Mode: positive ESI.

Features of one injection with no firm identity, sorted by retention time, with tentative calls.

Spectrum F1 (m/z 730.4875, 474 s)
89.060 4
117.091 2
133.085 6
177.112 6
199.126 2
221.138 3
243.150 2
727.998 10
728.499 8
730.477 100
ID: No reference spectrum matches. No confident formula. Small ions: 133.085 C6H13O3+, 117.091 C6H13O2+, 89.060 C4H9O2+.

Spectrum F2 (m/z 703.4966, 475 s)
89.059 1 C4H9O2+
133.086 1 C6H13O3+
177.113 1
312.299 1
419.222 1 C18H36NaO9+
703.497 100 C36H72NaO11+ precursor
ID: C36H72NaO11+; most likely C36H72O11 as [M+Na]+. No structure assigned. Class: Fatty Acyls. A better scan would help confirm this. Confidence 0.80.
Chance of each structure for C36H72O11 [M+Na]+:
  CCCCCCCCCCCCCCCCCC(=O)OCCOCCOCCOCCOCCOCCOCCOCCOCCO 0.35
  none of these 0.65

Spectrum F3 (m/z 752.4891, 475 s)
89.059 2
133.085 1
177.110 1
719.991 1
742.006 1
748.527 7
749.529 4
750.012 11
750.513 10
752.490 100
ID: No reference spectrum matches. No confident formula. Small ions: 133.085 C6H13O3+, 89.059 C4H9O2+.

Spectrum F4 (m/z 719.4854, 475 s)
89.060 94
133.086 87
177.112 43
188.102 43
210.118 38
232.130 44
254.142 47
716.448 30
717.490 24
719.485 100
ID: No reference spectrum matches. No confident formula. Small ions: 133.086 C6H13O3+, 89.060 C4H9O2+.

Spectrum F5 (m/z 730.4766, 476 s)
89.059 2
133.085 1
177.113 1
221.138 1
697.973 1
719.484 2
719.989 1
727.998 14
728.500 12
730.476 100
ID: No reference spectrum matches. No confident formula. Small ions: 133.085 C6H13O3+, 89.059 C4H9O2+.

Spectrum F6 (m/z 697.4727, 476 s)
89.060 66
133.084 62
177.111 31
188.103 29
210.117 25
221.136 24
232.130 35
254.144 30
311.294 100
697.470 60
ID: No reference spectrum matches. No confident formula. Small ions: 89.060 C4H9O2+.

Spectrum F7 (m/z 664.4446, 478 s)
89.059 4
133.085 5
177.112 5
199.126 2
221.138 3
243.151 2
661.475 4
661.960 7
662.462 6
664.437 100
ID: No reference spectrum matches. No confident formula. Small ions: 89.059 C4H9O2+.

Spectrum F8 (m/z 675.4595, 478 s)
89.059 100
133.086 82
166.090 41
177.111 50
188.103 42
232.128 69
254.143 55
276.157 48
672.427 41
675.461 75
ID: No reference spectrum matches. No confident formula. Small ions: 133.086 C6H13O3+, 89.059 C4H9O2+.

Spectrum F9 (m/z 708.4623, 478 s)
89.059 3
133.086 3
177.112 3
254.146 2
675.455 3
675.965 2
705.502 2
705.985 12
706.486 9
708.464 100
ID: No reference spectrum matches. No confident formula. Small ions: 133.086 C6H13O3+, 89.059 C4H9O2+.

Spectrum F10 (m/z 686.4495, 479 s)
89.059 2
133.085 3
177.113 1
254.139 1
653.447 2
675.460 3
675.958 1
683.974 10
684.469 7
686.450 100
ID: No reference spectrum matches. No confident formula. Small ions: 89.059 C4H9O2+.

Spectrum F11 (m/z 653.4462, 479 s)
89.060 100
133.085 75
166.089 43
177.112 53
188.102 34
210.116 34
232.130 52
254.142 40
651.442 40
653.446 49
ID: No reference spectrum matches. No confident formula. Small ions: 89.060 C4H9O2+.

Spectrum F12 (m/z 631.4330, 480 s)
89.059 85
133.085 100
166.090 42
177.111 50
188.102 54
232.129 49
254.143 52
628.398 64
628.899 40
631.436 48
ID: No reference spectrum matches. No confident formula. Small ions: 133.085 C6H13O3+, 89.059 C4H9O2+.

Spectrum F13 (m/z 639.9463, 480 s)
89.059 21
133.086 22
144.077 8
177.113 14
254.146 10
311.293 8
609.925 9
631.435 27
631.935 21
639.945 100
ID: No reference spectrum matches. No confident formula. Small ions: 133.086 C6H13O3+, 89.059 C4H9O2+.

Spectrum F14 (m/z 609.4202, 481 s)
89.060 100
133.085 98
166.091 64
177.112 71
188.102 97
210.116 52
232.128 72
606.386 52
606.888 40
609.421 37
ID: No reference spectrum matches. No confident formula. Small ions: 89.060 C4H9O2+.

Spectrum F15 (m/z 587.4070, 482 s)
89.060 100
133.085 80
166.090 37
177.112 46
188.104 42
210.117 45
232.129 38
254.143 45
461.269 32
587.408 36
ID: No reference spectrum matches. No confident formula. Small ions: 89.060 C4H9O2+.

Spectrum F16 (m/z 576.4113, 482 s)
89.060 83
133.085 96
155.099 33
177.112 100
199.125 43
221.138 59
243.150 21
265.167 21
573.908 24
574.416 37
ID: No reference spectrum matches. No confident formula. Small ions: 89.060 C4H9O2+.

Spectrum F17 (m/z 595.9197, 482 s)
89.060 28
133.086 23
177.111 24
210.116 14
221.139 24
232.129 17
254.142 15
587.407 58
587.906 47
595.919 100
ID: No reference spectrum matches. No confident formula. Small ions: 89.060 C4H9O2+.

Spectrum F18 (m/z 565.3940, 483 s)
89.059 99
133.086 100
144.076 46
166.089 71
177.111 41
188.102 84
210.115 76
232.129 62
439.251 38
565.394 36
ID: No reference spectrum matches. No confident formula. Small ions: 144.076 C5H10N3O2+, 133.086 C6H13O3+, 89.059 C4H9O2+.

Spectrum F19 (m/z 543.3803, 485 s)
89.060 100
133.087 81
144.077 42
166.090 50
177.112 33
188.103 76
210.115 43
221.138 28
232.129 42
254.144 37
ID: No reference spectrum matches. No confident formula. Small ions: 89.060 C4H9O2+.

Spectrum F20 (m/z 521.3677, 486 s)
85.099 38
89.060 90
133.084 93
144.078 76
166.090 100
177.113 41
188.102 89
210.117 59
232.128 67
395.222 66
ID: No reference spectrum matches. No confident formula. Small ions: 89.060 C4H9O2+.

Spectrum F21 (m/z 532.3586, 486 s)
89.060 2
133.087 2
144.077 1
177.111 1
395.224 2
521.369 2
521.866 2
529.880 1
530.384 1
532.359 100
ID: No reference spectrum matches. No confident formula. Small ions: 89.060 C4H9O2+.

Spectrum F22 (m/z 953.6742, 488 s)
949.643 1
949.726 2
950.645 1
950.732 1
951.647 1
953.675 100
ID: The ion is C48H98NaO16+. This ion alone may not settle the call.

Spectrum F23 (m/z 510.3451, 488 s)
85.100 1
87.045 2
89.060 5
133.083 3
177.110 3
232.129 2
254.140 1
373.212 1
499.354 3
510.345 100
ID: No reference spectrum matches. No confident formula. Small ions: 89.060 C4H9O2+, 85.100 C6H13+.

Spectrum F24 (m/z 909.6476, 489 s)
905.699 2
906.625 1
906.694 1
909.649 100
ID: Ion formula probably C46H94NaO15+. This ion alone may not settle the call.

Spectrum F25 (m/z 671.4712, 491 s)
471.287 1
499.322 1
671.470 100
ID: Ion formula probably C37H67O10+. A better scan would help confirm this.

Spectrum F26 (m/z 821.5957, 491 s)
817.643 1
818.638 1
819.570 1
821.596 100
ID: Ion formula probably C42H86NaO13+. This ion alone may not settle the call.

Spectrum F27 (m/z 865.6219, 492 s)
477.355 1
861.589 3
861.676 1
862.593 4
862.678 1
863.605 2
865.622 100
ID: Ion formula probably C44H90NaO14+. This ion alone may not settle the call.

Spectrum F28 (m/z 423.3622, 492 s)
109.101 13 C8H13+
121.102 28 C9H13+
135.118 14
161.133 13 C12H17+
205.194 13 C15H25+
217.193 13
219.175 34
327.269 63 C23H35O+ (loss of C7H12)
339.267 21 C24H35O+ (loss of C6H12)
423.363 100 C30H47O+ precursor
ID: C30H47O+; most likely C30H46O as [M+H]+. No structure assigned. Confidence 0.84.

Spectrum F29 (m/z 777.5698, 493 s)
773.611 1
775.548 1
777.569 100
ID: The ion is C40H82NaO12+. This ion alone may not settle the call.

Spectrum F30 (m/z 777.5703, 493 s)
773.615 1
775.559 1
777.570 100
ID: The ion is C40H82NaO12+. This ion alone may not settle the call.

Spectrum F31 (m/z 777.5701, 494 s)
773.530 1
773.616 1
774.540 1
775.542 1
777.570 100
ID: Ion formula probably C40H82NaO12+. This ion alone may not settle the call.

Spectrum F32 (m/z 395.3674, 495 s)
81.070 7 C6H9+
95.085 4 C7H11+
131.085 4 C10H11+
133.101 7 C10H13+
145.101 12 C11H13+
147.116 6 C11H15+
159.116 12 C12H15+
173.132 5 C13H17+
255.210 3 C19H27+
395.367 100 C29H47+ precursor
ID: Ion formula probably C29H47+. Confidence 0.88.
Chance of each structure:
  Ikshusterol, CCC(CCC(C)C1CCC2C3C(O)C=C4CC(O)CCC4(C)C3CCC12C)C(C)C as [M+H-2H2O]+ 0.19
  Stigmast-4-ene-3,6-diol, CCC(CCC(C)C1CCC2C3CC(O)C4=CC(O)CCC4(C)C3CCC12C)C(C)C as [M+H-2H2O]+ 0.04
  CCC(CCC(C)C1CCC2C3C=CC4=CC=CCC4(C)C3CCC12C)C(C)C as [M+H]+ 0.04
  none of these 0.73

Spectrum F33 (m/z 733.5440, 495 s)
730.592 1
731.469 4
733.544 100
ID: Ion formula probably C38H78NaO11+. This ion alone may not settle the call.

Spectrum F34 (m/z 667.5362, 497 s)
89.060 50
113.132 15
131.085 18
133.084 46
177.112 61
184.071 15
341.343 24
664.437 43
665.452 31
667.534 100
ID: C36H75O10+; most likely C36H74O10 as [M+H]+. No structure assigned.
